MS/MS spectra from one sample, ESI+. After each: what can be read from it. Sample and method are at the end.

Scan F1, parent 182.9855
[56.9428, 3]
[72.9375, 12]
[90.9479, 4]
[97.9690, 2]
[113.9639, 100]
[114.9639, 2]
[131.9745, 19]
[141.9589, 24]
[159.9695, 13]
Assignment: Reads as inorganic or metal-containing ion. Estimated probability 0.80. Retention 49 s.

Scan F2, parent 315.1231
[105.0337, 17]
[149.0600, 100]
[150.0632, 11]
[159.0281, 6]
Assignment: [M+H]+ of C18H18O5, probably Diethylene glycol dibenzoate, O=C(OCCOCCOC(=O)c1ccccc1)c1ccccc1. Estimated probability 0.84. Retention 52 s.
Assigned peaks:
  m/z 105.0337 C7H5O+ benzoyl
  m/z 149.0600 C9H9O2+
Chance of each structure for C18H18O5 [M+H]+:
  84% Diethylene glycol dibenzoate, O=C(OCCOCCOC(=O)c1ccccc1)c1ccccc1
  16% other

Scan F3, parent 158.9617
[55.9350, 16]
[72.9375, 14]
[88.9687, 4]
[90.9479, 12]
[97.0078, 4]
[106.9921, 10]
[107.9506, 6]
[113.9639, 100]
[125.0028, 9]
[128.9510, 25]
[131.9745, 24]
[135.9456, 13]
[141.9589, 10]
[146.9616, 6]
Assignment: Reads as inorganic or metal-containing ion. Estimated probability 0.80. Retention 57 s.

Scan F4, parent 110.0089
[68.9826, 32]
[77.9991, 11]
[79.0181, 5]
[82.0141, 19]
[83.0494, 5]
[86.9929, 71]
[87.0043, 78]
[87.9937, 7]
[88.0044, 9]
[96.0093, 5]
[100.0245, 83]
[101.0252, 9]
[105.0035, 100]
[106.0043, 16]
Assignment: Likely magnesium adduct ion: MgC3H4NO2+. Estimated probability 0.96. Retention 60 s.

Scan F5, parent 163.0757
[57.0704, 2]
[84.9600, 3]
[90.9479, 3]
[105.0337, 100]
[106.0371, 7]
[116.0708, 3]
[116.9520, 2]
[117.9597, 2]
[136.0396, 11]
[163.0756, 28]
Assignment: Ion C10H11O2+, likely [M+H]+ of C10H10O2; structure open. This scan alone may not settle the call. Estimated probability 0.93. Retention 49 s.
Assigned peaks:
  m/z 105.0337 C7H5O+ (loss of C3H6O)
  m/z 163.0756 precursor
Chance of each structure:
  9% Allyl benzoate, C=CCOC(=O)c1ccccc1 as [M+H]+
  6% CC(C)C(=O)c1ccc(O)c(O)c1 as [M+H-H2O]+
  6% Benzoylacetone, CC(=O)CC(=O)c1ccccc1 as [M+H]+
  79% other

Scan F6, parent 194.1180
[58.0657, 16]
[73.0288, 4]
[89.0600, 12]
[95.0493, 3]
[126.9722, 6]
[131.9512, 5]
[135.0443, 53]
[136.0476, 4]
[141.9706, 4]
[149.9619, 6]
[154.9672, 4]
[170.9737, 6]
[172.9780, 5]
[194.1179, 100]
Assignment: Best ion formula, uncertain: C11H16NO2+. Estimated probability 0.66. Retention 62 s.
Assigned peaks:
  m/z 58.0657 C3H8N+
  m/z 73.0288 C3H5O2+
  m/z 95.0493 C6H7O+ (loss of C5H9NO)
  m/z 135.0443 C8H7O2+ (loss of C3H9N)
  m/z 194.1179 precursor
Chance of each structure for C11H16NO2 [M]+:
  37% (3-carboxyphenyl)methyl-trimethylazanium, C[N+](C)(C)Cc1cccc(C(=O)O)c1
  5% (4-carboxyphenyl)methyl-trimethylazanium, C[N+](C)(C)Cc1ccc(C(=O)O)cc1
  58% other

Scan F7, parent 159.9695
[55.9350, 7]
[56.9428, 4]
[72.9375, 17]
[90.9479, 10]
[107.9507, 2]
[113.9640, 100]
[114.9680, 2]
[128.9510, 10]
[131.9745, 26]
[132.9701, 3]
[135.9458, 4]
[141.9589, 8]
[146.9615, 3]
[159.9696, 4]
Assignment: Reads as inorganic or metal-containing ion. Estimated probability 0.80. Retention 52 s.

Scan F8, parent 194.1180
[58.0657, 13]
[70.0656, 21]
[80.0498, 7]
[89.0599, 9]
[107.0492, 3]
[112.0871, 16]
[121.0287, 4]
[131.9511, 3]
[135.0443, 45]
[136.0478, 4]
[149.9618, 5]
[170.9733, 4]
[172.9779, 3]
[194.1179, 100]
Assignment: Ion C11H16NO2+, likely [M+H]+ of C11H15NO2; structure open. Estimated probability 0.85. Retention 51 s.
Assigned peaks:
  m/z 58.0657 C3H8N+
  m/z 70.0656 C4H8N+
  m/z 80.0498 C5H6N+
  m/z 107.0492 C7H7O+ (loss of C4H9NO)
  m/z 121.0287 C7H5O2+ (loss of C4H11N)
  m/z 135.0443 C8H7O2+ (loss of C3H9N)
  m/z 194.1179 precursor

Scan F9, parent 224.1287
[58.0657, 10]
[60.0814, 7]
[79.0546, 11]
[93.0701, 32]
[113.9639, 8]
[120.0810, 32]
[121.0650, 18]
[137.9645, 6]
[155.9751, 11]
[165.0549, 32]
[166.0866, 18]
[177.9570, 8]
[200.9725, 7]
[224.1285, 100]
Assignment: Ion formula C12H18NO3+; adduct and structure open. This scan alone may not settle the call. Estimated probability 0.95. Retention 54 s.
Assigned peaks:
  m/z 58.0657 C3H8N+
  m/z 60.0814 C3H10N+
  m/z 79.0546 C6H7+
  m/z 93.0701 C7H9+
  m/z 120.0810 C8H10N+
  m/z 121.0650 C8H9O+
  m/z 165.0549 C9H9O3+ (loss of C3H9N)
  m/z 166.0866 C9H12NO2+ (loss of C3H6O)
  m/z 224.1285 precursor

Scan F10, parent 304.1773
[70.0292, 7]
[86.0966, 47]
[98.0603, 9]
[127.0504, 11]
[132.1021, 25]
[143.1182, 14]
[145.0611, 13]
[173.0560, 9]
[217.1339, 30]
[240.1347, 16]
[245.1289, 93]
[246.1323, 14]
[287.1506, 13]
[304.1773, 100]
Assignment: [M+H]+ of C15H21N5O2; probably N=C(N)NCCCC1NC(=O)C(Cc2ccccc2)NC1=O or a near isomer. Likely class: Carboxylic acids and derivatives. Estimated probability 0.71. Retention 51 s.
Assigned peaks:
  m/z 70.0292 C3H4NO+
  m/z 86.0966 C5H12N+
  m/z 98.0603 C5H8NO+
  m/z 127.0504 C5H7N2O2+
  m/z 132.1021 C6H14NO2+
  m/z 143.1182 C7H15N2O+
  m/z 217.1339 C13H17N2O+ (loss of C2H5N3O)
  m/z 245.1289 C14H17N2O2+ (loss of CH5N3)
  m/z 287.1506 C15H19N4O2+ (loss of NH3)
  m/z 304.1773 precursor
Chance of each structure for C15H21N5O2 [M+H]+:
  71% N=C(N)NCCCC1NC(=O)C(Cc2ccccc2)NC1=O
  29% other

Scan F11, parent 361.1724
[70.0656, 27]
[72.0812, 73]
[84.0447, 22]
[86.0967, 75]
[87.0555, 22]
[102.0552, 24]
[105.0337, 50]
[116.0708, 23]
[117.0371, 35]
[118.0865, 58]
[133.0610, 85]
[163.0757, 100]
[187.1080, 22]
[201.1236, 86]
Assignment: Best ion formula, uncertain: C14H25N4O7+. Estimated probability 0.57. Retention 27 s.
Assigned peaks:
  m/z 70.0656 C4H8N+
  m/z 72.0812 C4H10N+
  m/z 84.0447 C4H6NO+
  m/z 86.0967 C5H12N+
  m/z 87.0555 C3H7N2O+
  m/z 102.0552 C4H8NO2+
  m/z 105.0337 C7H5O+
  m/z 116.0708 C5H10NO2+
  m/z 118.0865 C5H12NO2+
  m/z 133.0610 C4H9N2O3+
  m/z 163.0757 C10H11O2+
  m/z 187.1080 C8H15N2O3+
  m/z 201.1236 C9H17N2O3+
Chance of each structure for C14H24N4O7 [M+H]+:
  15% Glu-Val-Asn, CC(C)C(NC(=O)C(N)CCC(=O)O)C(=O)NC(CC(N)=O)C(=O)O
  9% Val-Glu-Asn, CC(C)C(N)C(=O)NC(CCC(=O)O)C(=O)NC(CC(N)=O)C(=O)O
  3% Leu-Asp-Asn, CC(C)CC(N)C(=O)NC(CC(=O)O)C(=O)NC(CC(N)=O)C(=O)O
  73% other

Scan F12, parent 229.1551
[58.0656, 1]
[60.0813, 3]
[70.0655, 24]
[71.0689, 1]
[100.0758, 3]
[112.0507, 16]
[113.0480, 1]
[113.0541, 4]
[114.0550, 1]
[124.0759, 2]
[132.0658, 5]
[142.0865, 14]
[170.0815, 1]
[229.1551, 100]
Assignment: [M]+ of C11H21N2O3, probably Tmap, CC(C(=O)N1CCCC1C(=O)[O-])[N+](C)(C)C. Estimated probability 0.70. Retention 17 s.
Assigned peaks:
  m/z 58.0656 C3H8N+
  m/z 60.0813 C3H10N+ protonated trimethylamine
  m/z 70.0655 C4H8N+ pyrrolinium (proline/pyrrolidine immonium)
  m/z 100.0758 C5H10NO+
  m/z 124.0759 C7H10NO+
  m/z 132.0658 C5H10NO3+ (loss of C6H11N)
  m/z 142.0865 C7H12NO2+ (loss of C4H9NO)
  m/z 170.0815 C8H12NO3+ (loss of C3H9N)
  m/z 229.1551 precursor
Chance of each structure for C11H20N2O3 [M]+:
  70% Tmap, CC(C(=O)N1CCCC1C(=O)[O-])[N+](C)(C)C
  30% other

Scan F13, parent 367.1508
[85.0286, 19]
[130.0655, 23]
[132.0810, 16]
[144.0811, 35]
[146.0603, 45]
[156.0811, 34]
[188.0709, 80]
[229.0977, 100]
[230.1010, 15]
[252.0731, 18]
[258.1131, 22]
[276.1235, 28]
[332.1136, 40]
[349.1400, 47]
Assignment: [M+H]+ of C17H22N2O7; probably 1-beta-D-Glucopyranosyl-L-tryptophan, NC(Cc1cn(C2OC(CO)C(O)C(O)C2O)c2ccccc12)C(=O)O or a near isomer. Estimated probability 0.84. Retention 53 s.
Assigned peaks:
  m/z 85.0286 C4H5O2+
  m/z 130.0655 C9H8N+
  m/z 132.0810 C9H10N+
  m/z 144.0811 C10H10N+
  m/z 146.0603 C9H8NO+
  m/z 156.0811 C11H10N+
  m/z 188.0709 C11H10NO2+
  m/z 229.0977 C13H13N2O2+
  m/z 258.1131 C15H16NO3+
  m/z 276.1235 C15H18NO4+ (loss of C2H5NO3)
  m/z 332.1136 C17H18NO6+ (loss of H2O + NH3)
  m/z 349.1400 C17H21N2O6+ (loss of H2O)
Chance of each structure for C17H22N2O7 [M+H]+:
  30% Tryptophan 2-C-mannoside, NC(Cc1c(C2OC(CO)C(O)C(O)C2O)[nH]c2ccccc12)C(=O)O
  22% 1-beta-D-Glucopyranosyl-L-tryptophan, NC(Cc1cn(C2OC(CO)C(O)C(O)C2O)c2ccccc12)C(=O)O
  3% O=C(O)C1Cc2c([nH]c3ccccc23)C(C(O)C(O)C(O)C(O)CO)N1
  45% other

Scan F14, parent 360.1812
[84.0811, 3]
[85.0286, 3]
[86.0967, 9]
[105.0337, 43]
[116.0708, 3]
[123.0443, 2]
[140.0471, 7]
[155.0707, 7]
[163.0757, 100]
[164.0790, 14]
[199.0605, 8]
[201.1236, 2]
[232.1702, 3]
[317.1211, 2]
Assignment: [M+NH4]+ of C20H22O5; best candidate, uncertain: Di(propylene glycol) dibenzoate, CC(COCC(C)OC(=O)c1ccccc1)OC(=O)c1ccccc1. Likely class: Benzene and substituted derivatives. Estimated probability 0.60. Retention 58 s.
Assigned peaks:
  m/z 105.0337 C7H5O+
  m/z 155.0707 C8H11O3+
  m/z 163.0757 C10H11O2+
  m/z 199.0605 C9H11O5+
Chance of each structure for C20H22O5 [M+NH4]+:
  60% Di(propylene glycol) dibenzoate, CC(COCC(C)OC(=O)c1ccccc1)OC(=O)c1ccccc1
  14% 2-(2-benzoyloxypropoxy)propyl benzoate, CC(COC(=O)c1ccccc1)OCC(C)OC(=O)c1ccccc1
  6% 2-(1-benzoyloxypropan-2-yloxy)propyl benzoate, CC(COC(=O)c1ccccc1)OC(C)COC(=O)c1ccccc1
  4% 3-(3-benzoyloxypropoxy)propyl benzoate, O=C(OCCCOCCCOC(=O)c1ccccc1)c1ccccc1
  16% other

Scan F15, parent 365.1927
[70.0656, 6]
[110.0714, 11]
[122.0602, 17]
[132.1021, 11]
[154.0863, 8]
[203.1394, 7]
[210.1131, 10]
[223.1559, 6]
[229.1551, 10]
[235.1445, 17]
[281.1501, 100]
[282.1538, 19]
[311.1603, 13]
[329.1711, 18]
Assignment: Ion C15H29N2O8+, likely [M+H]+ of C15H28N2O8; structure open. Estimated probability 0.82. Retention 38 s.
Assigned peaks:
  m/z 70.0656 C4H8N+
  m/z 122.0602 C7H8NO+
  m/z 132.1021 C6H14NO2+
  m/z 154.0863 C8H12NO2+
  m/z 203.1394 C9H19N2O3+
  m/z 229.1551 C11H21N2O3+
  m/z 235.1445 C13H19N2O2+
  m/z 281.1501 C14H21N2O4+ (loss of CH8O4)
  m/z 311.1603 C15H23N2O5+ (loss of 3 H2O)
  m/z 329.1711 C15H25N2O6+ (loss of 2 H2O)

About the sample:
Species: Mus musculus
MS platform: Q Exactive
Study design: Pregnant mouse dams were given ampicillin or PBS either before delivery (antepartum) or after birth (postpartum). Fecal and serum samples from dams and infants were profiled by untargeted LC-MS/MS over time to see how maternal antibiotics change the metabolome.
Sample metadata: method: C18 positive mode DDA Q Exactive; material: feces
Study: Maternal Infant Mouse Antibiotics
